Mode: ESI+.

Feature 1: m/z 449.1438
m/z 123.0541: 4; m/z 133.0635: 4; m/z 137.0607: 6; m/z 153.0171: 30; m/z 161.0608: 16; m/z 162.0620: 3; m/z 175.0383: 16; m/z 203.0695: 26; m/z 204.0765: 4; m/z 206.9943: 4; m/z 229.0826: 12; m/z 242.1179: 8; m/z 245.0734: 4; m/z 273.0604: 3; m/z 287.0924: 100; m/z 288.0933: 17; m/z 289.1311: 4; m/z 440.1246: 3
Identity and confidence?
Composition C22H25O10+; not identified further. Retention 3.4 min.

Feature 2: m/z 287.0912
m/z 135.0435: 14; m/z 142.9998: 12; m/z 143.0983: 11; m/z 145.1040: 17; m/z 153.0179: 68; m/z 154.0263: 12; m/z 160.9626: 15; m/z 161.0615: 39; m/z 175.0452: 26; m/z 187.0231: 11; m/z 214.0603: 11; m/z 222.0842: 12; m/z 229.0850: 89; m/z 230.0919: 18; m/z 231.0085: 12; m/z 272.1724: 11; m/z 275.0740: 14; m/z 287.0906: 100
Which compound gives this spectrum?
Best ion formula, uncertain: C16H15O5+. Possibly formed in the source. Retention 3.5 min.

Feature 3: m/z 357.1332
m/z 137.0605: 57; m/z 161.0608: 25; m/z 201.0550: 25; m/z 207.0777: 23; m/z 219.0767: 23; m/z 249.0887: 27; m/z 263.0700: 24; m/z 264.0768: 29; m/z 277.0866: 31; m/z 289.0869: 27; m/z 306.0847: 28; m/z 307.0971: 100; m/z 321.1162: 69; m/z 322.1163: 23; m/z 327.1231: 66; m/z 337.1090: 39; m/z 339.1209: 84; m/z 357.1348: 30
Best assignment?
Mass differences fit H2O to 339.1209. Likely formula C20H20O6 ([M+H]+, ion C20H21O6+). Retention 3.7 min.

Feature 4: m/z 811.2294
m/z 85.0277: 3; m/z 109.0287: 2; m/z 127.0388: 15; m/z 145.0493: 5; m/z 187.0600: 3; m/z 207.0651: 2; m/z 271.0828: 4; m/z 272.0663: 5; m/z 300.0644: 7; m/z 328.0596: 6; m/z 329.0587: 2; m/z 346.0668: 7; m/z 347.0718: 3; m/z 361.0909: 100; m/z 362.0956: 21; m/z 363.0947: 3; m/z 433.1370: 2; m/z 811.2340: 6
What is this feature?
Best ion formula, uncertain: C36H43O21+. Confidence 0.80. Retention 3.8 min.

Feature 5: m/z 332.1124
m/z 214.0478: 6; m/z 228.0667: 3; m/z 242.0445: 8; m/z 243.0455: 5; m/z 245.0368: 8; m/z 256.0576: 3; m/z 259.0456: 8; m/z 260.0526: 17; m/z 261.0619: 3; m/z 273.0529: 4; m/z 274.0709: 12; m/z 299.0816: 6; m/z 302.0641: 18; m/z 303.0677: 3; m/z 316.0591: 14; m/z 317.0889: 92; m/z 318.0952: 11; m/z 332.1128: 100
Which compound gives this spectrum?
Candidate ion formulas, none certain: C17H18NO6+ 0.85. If right, neutral C17H17NO6, [M+H]+. Retention 4.3 min.

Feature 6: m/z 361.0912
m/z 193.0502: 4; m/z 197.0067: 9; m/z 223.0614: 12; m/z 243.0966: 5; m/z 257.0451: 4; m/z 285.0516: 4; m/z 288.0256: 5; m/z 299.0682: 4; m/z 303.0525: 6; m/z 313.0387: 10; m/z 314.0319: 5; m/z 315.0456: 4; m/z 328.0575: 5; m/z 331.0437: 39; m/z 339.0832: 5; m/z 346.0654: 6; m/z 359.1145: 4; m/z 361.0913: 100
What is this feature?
Likely formula C18H16O8 ([M+H]+, ion C18H17O8+). Retention 4.5 min.

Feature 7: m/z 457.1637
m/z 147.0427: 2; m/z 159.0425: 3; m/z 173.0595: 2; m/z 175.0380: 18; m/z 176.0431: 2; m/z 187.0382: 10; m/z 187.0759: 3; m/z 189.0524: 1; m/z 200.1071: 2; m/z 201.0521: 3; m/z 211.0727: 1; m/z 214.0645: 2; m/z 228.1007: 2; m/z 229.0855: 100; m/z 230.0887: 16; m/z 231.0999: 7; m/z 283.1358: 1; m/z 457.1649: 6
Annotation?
Best ion formula, uncertain: C28H25O6+. This ion alone may not settle the call. Confidence 0.82. Retention 4.7 min.

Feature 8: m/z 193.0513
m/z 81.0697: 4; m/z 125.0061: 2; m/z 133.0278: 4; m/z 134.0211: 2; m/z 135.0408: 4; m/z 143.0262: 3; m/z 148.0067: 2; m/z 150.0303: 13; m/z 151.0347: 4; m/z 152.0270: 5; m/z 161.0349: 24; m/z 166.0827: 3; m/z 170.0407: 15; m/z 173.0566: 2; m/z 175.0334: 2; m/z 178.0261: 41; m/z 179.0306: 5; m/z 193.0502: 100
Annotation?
Probably not a sample metabolite as such: calcium adduct ion, CaC7H14O2Na+. Confidence 0.59. Retention 5.5 min.

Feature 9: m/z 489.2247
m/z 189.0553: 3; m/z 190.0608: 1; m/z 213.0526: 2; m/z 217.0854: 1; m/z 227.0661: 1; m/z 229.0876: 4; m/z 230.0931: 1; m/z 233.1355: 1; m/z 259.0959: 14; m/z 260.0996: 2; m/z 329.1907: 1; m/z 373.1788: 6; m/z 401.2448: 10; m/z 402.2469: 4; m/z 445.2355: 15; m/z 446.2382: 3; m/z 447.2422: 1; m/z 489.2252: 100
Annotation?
Composition C28H34NaO6+; not identified further. A better scan would help confirm this. Retention 5.6 min.

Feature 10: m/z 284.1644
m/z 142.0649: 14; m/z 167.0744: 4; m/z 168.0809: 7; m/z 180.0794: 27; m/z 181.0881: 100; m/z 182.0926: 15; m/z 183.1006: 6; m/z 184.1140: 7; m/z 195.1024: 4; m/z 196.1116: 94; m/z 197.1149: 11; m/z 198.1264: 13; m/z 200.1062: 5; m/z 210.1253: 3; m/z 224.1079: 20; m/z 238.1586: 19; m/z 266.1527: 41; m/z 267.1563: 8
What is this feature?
Mass differences fit H2O to 266.1527, CH2O2 to 238.1586. Likely formula C18H21NO2 ([M+H]+, ion C18H22NO2+). Confidence 0.90. Retention 5.8 min.

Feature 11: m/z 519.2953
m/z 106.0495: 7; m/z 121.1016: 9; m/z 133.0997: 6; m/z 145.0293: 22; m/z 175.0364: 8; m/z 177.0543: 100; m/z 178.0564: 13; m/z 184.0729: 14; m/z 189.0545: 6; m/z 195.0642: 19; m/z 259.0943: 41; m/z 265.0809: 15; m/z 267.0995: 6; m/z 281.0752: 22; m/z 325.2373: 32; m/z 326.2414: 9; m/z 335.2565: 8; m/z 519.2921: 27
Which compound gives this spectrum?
Best ion formula, uncertain: C29H43O8+. A better scan would help confirm this. Confidence 0.75. Retention 6.4 min.

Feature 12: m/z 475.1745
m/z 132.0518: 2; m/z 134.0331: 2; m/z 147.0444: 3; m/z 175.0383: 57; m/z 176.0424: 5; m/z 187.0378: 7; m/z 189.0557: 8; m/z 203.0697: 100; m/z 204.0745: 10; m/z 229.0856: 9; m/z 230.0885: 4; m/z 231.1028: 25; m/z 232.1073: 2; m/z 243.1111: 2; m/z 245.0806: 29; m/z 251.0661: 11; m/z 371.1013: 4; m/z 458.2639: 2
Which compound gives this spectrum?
Not annotated. Retention 6.4 min.

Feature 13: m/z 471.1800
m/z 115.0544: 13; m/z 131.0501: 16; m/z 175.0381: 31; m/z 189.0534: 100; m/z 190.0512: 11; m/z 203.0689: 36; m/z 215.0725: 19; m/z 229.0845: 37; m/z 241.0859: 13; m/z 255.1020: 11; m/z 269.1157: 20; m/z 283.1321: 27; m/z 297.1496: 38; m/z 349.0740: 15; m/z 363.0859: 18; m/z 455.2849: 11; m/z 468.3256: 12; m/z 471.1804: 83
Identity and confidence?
Likely formula C29H26O6 ([M+H]+, ion C29H27O6+). Confidence 0.87. Retention 6.7 min.

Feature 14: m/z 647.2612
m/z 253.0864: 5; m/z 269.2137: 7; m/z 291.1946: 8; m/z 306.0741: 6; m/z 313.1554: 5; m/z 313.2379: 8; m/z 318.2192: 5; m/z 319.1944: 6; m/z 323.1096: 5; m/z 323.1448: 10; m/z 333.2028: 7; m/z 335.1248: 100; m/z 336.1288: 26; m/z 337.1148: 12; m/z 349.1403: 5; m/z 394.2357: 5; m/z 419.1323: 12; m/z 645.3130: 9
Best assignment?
Best ion formula, uncertain: C38H40NaO8+. Confidence 0.61. Retention 6.7 min.

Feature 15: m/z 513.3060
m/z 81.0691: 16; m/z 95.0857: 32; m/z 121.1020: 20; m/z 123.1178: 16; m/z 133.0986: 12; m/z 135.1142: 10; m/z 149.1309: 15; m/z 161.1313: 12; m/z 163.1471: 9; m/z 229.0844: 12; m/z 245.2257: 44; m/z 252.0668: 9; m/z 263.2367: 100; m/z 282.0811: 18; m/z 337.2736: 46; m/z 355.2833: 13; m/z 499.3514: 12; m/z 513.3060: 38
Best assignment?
Mass differences fit C6H8O6 to 337.2736. Best ion formula, uncertain: C27H45O9+. Confidence 0.50. Retention 7.3 min.

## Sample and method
Organism or sample type: Citrus sinensis
Instrument: maXis 4G
Preparation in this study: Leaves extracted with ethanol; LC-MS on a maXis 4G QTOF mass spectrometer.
Material: leaf
Extract: ethanol
Method: maXis 4G LC-MS
Title: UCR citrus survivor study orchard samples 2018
